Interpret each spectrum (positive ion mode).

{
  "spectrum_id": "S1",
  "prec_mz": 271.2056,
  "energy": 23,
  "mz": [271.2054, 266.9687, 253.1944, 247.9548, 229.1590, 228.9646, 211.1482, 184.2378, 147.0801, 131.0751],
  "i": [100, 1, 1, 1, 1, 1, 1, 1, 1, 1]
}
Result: C19H27O+; most likely C19H26O as [M+H]+. No structure assigned. Class: Prenol lipids. (p = 0.71). RT 4.9 min.
Peak assignments: 147.0801: C10H11O+; 211.1482: C16H19+ (loss of C3H8O); 229.1590: C16H21O+ (loss of C3H6); 253.1944: C19H25+ (loss of H2O); 271.2054: C19H27O+ precursor
Chance of each structure for C19H26O [M+H]+: CC(C)c1ccc2c(c1)C(=O)C1C(C)(C)CCCC21C 0.08; CC(C)c1ccc2c(c1)C(=O)CC1C(C)CCCC21C (in silico) 0.06; other 0.86

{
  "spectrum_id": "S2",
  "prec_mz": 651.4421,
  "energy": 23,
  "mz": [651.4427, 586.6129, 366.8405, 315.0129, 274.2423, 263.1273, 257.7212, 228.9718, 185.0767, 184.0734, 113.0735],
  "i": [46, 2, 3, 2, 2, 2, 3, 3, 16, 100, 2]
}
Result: The ion is C33H65NO9P+. Class: Glycerophospholipids. What was isolated is the M+1 isotope of that ion. (p = 0.98). RT 4.8 min.

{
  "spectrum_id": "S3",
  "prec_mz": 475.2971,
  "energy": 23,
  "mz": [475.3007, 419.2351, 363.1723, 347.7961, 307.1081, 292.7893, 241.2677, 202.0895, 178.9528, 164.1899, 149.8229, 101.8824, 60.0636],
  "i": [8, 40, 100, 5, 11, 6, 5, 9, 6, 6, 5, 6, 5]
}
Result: Best ion formula, uncertain: C28H44O4P+. Class: Organic phosphoric acids and derivatives. (p = 0.81). RT 4.8 min.
Peak assignments: 363.1723: C20H28O4P+; 419.2351: C24H36O4P+ (loss of C4H8); 475.3007: C28H44O4P+ precursor
Chance of each structure for C28H43O4P [M+H]+: bis(2,4-ditert-butylphenyl) hydrogen phosphate, CC(C)(C)c1ccc(OP(=O)(O)Oc2ccc(C(C)(C)C)cc2C(C)(C)C)c(C(C)(C)C)c1 0.11; CC(C)(C)CC(C)(C)c1ccc(OP(=O)(O)Oc2ccc(C(C)(C)CC(C)(C)C)cc2)cc1 0.11; other 0.78

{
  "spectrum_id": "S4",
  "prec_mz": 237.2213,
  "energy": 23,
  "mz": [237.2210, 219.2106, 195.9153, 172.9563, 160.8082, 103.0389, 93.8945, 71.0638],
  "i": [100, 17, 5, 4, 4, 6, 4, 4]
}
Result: Best ion formula, uncertain: C16H29O+. RT 4.9 min.

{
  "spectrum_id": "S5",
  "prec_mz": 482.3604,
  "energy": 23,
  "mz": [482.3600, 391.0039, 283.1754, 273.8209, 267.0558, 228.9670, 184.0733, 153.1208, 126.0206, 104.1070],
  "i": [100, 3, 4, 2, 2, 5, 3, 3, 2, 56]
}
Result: Best ion formula, uncertain: C24H53NO6P+. Class: Glycerophospholipids. This scan alone may not settle the call. (p = 0.71). RT 4.9 min.
Peak assignments: 104.1070: C5H14NO+; 184.0733: C5H15NO4P+; 482.3600: C24H53NO6P+ precursor

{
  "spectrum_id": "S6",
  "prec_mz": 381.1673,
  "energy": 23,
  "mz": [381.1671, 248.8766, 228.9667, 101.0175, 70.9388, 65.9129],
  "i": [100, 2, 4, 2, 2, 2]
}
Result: Best ion formula, uncertain: C21H26NaO5+. Another ion of the same compound would help confirm this. RT 4.9 min.

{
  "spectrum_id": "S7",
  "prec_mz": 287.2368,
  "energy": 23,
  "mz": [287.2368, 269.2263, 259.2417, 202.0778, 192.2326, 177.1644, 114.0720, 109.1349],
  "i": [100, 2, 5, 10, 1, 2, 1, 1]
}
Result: C20H31O+; most likely C20H30O as [M+H]+. No structure assigned. RT 5.0 min.

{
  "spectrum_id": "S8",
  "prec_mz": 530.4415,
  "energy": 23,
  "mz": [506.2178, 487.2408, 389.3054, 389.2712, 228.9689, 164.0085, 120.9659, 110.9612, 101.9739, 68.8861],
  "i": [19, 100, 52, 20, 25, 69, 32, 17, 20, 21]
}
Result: Best ion formula, uncertain: C30H60NO6+. This scan alone may not settle the call. Some main peaks are unassigned, so the spectrum may be mixed. RT 4.8 min.

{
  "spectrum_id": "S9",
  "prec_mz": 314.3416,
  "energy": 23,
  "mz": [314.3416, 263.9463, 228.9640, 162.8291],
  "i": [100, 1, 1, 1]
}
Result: The ion is C20H44NO+. This scan alone may not settle the call. RT 4.8 min.

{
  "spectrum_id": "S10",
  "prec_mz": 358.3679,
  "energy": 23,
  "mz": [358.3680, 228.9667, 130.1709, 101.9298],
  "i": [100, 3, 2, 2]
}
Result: Best ion formula, uncertain: C22H48NO2+. The spectrum may be mixed. RT 4.9 min.

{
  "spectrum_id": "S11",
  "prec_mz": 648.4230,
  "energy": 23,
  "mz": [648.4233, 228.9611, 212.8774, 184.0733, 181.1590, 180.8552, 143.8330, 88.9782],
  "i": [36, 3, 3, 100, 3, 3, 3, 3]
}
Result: Likely the lipid PS 27:0 (C33H64NO10P, [M+H-H2O]+). (p = 0.72). RT 4.9 min.
Peak assignments: 184.0733: C5H15NO4P+; 648.4233: C33H63NO9P+ precursor

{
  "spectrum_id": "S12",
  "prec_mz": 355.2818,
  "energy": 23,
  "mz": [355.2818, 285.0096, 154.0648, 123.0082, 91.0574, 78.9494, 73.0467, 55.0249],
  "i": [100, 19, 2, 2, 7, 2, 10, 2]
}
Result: Reads as siloxane background ion. (p = 0.95). RT 4.9 min.

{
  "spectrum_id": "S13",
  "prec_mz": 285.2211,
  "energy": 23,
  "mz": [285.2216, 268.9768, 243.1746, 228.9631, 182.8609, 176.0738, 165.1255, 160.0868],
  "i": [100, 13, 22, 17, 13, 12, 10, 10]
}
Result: Best ion formula, uncertain: C20H29O+. The spectrum may be mixed. RT 4.8 min.

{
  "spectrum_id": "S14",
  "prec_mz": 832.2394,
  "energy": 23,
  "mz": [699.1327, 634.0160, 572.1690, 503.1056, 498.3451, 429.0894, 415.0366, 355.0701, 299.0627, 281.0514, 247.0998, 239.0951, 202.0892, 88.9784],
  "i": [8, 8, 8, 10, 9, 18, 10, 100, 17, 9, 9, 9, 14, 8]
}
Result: Reads as siloxane background ion. This scan alone may not settle the call. (p = 0.93). RT 4.8 min.

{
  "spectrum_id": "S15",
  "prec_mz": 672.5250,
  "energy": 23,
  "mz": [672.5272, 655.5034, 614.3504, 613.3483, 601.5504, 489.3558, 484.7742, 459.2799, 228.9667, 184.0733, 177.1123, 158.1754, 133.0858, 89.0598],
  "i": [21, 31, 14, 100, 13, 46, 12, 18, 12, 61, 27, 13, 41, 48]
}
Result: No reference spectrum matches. No formula scored well. RT 4.9 min.

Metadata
Source: Homo sapiens
Mass spectrometer: Thermo Orbitrap Exploris 240
Preparation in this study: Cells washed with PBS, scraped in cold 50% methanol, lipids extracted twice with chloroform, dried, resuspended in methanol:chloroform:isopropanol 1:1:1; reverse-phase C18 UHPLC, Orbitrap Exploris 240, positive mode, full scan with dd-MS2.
Material: cultured fibroblast cells
Strain: HFF-hTERT fibroblasts
Time: 48 hours post infection
Treatment: HCMV infection (TB40/E-GFP)
Sample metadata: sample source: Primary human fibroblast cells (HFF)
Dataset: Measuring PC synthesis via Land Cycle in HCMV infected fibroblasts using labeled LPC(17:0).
